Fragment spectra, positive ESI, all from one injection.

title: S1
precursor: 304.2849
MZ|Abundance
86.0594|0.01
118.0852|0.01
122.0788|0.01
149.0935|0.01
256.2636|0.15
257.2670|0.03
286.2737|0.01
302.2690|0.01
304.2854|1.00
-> [M+H]+ of C17H37NO3; a weak lead is N,N-bis(2-hydroxyethyl)tridecan-1-amine oxide, CCCCCCCCCCCCC[N+]([O-])(CCO)CCO or something close to it. Class: Organonitrogen compounds. (p = 0.52). Eluted at 3.3 min.
Candidates for C17H37NO3 [M+H]+, with the chance of each: N,N-bis(2-hydroxyethyl)tridecan-1-amine oxide, CCCCCCCCCCCCC[N+]([O-])(CCO)CCO (0.43) | something else (0.57)

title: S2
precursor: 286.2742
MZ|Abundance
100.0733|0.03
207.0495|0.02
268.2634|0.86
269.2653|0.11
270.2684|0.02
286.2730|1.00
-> Neutral losses: H2O to 268.2634. Composition C17H36NO2+; not identified further. A better scan would help confirm this. (p = 0.95). Eluted at 3.4 min.

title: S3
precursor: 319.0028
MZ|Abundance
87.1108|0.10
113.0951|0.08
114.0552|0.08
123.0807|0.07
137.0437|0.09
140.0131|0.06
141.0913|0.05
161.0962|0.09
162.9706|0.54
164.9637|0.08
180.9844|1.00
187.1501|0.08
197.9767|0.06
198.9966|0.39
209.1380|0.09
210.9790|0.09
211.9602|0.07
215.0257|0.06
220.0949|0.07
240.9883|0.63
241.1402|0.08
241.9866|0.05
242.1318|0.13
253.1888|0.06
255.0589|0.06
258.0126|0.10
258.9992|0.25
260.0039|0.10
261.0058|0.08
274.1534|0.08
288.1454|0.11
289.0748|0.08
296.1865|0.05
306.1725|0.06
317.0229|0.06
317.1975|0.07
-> Low-mass fragments fit 114.0552 C5H8NO2+. No formula scored well. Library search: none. Eluted at 3.3 min.

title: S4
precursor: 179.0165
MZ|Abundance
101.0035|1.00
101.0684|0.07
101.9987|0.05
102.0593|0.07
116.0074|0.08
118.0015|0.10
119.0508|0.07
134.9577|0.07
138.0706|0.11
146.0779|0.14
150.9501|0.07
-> Best ion formula, uncertain: C4H12NaO2S2+. Another ion of the same compound would help confirm this. (p = 0.72). Eluted at 3.3 min.

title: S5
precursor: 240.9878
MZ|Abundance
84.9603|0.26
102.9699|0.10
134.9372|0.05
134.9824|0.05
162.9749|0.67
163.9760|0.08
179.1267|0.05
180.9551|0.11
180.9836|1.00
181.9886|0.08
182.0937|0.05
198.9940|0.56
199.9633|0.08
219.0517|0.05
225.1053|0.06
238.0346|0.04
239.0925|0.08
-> Likely inorganic or metal-containing ion. (p = 0.80). Eluted at 3.3 min.

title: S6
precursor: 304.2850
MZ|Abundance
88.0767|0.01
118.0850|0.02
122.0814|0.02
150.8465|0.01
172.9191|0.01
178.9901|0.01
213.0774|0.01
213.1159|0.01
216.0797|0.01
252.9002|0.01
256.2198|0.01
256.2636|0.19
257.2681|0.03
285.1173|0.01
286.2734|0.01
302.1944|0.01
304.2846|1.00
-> Best ion formula, uncertain: C17H38NO3+. A better scan would help confirm this. (p = 0.89). Eluted at 3.3 min.

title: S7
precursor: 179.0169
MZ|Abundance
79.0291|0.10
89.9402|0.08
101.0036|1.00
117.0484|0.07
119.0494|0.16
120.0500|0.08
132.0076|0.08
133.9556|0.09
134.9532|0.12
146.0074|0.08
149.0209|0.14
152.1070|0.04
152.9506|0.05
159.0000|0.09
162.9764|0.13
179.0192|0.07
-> Best ion formula, uncertain: C4H12NaO2S2+. Another ion of the same compound would help confirm this. (p = 0.75). Eluted at 3.4 min.

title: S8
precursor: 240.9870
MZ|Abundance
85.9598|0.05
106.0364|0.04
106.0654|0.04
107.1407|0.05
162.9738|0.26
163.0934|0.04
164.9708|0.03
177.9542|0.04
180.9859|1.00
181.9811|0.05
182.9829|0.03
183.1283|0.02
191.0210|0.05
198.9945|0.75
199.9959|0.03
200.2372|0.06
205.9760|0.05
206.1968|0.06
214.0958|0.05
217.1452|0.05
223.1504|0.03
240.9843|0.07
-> Likely inorganic or metal-containing ion. (p = 0.80). Eluted at 3.4 min.

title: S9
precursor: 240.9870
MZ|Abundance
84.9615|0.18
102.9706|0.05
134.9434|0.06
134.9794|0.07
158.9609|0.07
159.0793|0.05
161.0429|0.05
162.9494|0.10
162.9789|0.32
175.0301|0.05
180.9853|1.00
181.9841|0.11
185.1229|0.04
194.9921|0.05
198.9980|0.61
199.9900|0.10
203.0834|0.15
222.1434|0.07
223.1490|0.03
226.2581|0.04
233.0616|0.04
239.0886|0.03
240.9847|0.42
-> Likely inorganic or metal-containing ion. A better scan would help confirm this. (p = 0.78). Eluted at 3.3 min.

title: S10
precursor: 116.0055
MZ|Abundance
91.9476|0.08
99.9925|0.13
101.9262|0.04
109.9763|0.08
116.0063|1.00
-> Likely inorganic or metal-containing ion. (p = 0.65). Eluted at 3.3 min.

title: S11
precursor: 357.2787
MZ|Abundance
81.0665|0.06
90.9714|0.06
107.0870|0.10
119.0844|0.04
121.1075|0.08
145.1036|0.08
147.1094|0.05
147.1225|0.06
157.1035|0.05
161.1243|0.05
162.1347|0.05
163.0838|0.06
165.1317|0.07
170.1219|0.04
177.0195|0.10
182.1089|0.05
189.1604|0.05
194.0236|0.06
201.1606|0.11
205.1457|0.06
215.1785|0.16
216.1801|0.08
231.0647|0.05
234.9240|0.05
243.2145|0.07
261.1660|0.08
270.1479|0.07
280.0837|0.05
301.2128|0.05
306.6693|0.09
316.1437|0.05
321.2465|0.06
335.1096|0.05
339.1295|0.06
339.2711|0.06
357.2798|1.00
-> Best ion formula, uncertain: C24H37O2+. A better scan would help confirm this. Eluted at 3.4 min.

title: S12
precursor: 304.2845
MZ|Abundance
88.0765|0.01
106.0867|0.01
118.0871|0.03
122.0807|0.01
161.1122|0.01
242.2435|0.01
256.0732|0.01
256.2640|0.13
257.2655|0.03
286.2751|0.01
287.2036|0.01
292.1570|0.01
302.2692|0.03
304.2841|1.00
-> [M+H]+ of C17H37NO3; a weak lead is N,N-bis(2-hydroxyethyl)tridecan-1-amine oxide, CCCCCCCCCCCCC[N+]([O-])(CCO)CCO or something close to it. Class: Organonitrogen compounds. (p = 0.52). Eluted at 3.4 min.
Candidates for C17H37NO3 [M+H]+, with the chance of each: N,N-bis(2-hydroxyethyl)tridecan-1-amine oxide, CCCCCCCCCCCCC[N+]([O-])(CCO)CCO (0.42) | something else (0.58)

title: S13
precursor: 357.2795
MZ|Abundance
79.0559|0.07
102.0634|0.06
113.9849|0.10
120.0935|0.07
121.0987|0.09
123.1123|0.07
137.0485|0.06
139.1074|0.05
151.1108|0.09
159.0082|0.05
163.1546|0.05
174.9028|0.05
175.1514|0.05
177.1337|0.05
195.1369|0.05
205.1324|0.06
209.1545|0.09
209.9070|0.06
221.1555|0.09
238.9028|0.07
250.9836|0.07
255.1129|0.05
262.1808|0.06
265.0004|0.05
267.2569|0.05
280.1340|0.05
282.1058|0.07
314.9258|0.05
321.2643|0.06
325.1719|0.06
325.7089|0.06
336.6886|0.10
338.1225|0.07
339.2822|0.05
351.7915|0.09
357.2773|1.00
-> Best ion formula, uncertain: C24H37O2+. A better scan would help confirm this. Eluted at 3.4 min.

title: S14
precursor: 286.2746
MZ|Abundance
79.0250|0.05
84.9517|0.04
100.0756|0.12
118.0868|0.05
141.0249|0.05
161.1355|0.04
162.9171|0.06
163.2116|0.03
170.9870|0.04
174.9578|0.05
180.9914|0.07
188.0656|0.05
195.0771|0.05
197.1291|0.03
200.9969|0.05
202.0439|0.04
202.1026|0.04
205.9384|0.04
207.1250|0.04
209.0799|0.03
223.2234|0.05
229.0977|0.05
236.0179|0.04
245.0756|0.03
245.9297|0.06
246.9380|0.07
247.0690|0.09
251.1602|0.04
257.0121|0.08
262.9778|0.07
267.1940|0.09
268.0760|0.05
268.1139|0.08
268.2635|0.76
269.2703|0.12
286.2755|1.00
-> Neutral losses: H2O to 268.2635. Likely formula C17H35NO2 ([M+H]+, ion C17H36NO2+). (p = 0.74). Eluted at 3.5 min.

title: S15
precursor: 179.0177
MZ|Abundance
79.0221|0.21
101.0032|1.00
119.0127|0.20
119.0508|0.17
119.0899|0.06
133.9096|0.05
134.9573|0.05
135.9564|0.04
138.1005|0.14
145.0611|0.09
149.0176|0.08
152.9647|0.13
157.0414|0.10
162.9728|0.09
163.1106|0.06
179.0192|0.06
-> Best ion formula, uncertain: C4H12NaO2S2+. Another ion of the same compound would help confirm this. (p = 0.69). Eluted at 3.4 min.

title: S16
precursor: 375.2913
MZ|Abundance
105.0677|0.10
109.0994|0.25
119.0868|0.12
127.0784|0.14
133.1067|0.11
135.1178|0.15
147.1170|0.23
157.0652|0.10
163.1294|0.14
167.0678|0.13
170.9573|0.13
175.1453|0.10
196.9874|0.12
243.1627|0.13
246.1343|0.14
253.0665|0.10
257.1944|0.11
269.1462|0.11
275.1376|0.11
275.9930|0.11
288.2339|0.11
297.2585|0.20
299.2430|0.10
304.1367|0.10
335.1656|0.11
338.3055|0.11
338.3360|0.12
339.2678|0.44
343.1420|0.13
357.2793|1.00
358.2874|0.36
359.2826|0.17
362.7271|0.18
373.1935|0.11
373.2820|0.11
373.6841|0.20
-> Best ion formula, uncertain: C24H39O3+. A better scan would help confirm this. Much of the strong signal is not assigned to this ion. Eluted at 3.4 min.

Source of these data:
Organism or sample type: Mus musculus
Mass spectrometer: maXis
Sample: health: autism spectrum disorder model
Data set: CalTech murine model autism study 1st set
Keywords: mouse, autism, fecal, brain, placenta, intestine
